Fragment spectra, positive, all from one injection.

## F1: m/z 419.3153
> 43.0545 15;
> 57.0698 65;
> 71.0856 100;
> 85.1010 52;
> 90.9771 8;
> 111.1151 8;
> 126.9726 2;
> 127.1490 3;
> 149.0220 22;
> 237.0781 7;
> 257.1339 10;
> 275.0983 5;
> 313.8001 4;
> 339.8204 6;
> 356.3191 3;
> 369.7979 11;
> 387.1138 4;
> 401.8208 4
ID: Best ion formula, uncertain: C26H43O4+. This spectrum alone may not be enough to confirm it.
Peak formulas, by exact mass: m/z 43.0545 C3H7+; m/z 57.0698 C4H9+; m/z 71.0856 C5H11+; m/z 85.1010 C6H13+; m/z 149.0220 C8H5O3+

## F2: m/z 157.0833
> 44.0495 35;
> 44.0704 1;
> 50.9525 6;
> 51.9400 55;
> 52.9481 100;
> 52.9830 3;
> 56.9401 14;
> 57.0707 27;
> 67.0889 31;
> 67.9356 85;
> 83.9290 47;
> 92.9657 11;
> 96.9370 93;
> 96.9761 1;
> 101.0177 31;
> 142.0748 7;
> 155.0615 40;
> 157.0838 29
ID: Reads as inorganic or metal-containing ion.

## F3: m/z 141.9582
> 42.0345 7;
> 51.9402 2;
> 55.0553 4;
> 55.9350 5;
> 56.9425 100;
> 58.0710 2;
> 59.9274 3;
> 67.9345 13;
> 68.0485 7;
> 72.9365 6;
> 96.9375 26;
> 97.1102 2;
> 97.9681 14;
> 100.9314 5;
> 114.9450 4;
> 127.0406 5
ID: Reads as inorganic or metal-containing ion.

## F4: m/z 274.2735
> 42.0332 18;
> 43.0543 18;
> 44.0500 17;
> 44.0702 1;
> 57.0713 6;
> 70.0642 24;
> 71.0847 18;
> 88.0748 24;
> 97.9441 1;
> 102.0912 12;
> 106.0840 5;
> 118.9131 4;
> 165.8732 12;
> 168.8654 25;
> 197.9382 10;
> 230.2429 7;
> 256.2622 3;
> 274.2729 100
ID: C16H36NO2+; most likely C16H35NO2 as [M+H]+. No structure assigned.
Peak formulas, by exact mass: m/z 42.0332 C2H4N+; m/z 43.0543 C3H7+; m/z 44.0500 C2H6N+; m/z 70.0642 C4H8N+; m/z 71.0847 C5H11+; m/z 88.0748 C4H10NO+ loss of C12H26O; m/z 102.0912 C5H12NO+ loss of C11H24O; m/z 256.2622 C16H34NO+ loss of H2O; m/z 274.2729 C16H36NO2+ (precursor)
Chance of each structure: Lauryldiethanolamine, CCCCCCCCCCCCN(CCO)CCO as [M+H]+, p=33%; Palmitic acid, CCCCCCCCCCCCCCCC(=O)O as [M+NH4]+, p=29%; other, p=38%

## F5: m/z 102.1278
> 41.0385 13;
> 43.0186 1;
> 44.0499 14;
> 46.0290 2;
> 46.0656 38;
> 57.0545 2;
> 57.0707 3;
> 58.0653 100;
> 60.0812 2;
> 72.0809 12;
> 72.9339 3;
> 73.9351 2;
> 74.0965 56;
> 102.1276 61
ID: [M+H]+ of C6H15N, probably Triethylamine, CCN(CC)CC. Likely class: Organonitrogen compounds.
Peak formulas, by exact mass: m/z 41.0385 C3H5+ loss of C3H11N; m/z 44.0499 C2H6N+ loss of C4H10; m/z 46.0656 C2H8N+ loss of C4H8; m/z 58.0653 C3H8N+ loss of C3H8; m/z 72.0809 C4H10N+ loss of C2H6; m/z 74.0965 C4H12N+ loss of C2H4; m/z 102.1276 C6H16N+ (precursor)
Chance of each structure for C6H15N [M+H]+: Triethylamine, CCN(CC)CC, p=80%; other, p=20%

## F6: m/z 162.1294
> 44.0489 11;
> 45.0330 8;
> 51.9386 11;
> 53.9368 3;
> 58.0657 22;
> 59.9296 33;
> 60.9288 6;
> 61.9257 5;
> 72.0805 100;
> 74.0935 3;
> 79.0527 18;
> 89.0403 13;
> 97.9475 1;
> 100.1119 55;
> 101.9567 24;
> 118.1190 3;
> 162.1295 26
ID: Low-mass fragments fit 100.1119 C6H14N+, 72.0805 C4H10N+, 58.0657 C3H8N+, 44.0489 C2H6N+.

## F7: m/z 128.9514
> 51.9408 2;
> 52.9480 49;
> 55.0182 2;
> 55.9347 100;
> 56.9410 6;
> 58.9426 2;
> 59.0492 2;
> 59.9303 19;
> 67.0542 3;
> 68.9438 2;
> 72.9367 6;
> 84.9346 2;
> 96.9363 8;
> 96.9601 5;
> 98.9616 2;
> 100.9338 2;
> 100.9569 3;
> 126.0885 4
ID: Reads as inorganic or metal-containing ion.

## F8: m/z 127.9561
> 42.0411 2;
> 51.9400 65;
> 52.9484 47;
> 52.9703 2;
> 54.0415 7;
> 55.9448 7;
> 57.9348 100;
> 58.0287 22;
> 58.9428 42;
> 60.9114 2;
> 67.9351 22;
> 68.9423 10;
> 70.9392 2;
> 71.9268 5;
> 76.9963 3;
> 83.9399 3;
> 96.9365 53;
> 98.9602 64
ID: Reads as inorganic or metal-containing ion.

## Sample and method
Organism: Homo sapiens
Instrument: 6545 Q-TOF LC/MS
Data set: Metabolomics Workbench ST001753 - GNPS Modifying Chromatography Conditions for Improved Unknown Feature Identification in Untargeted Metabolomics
Tags: GNPS
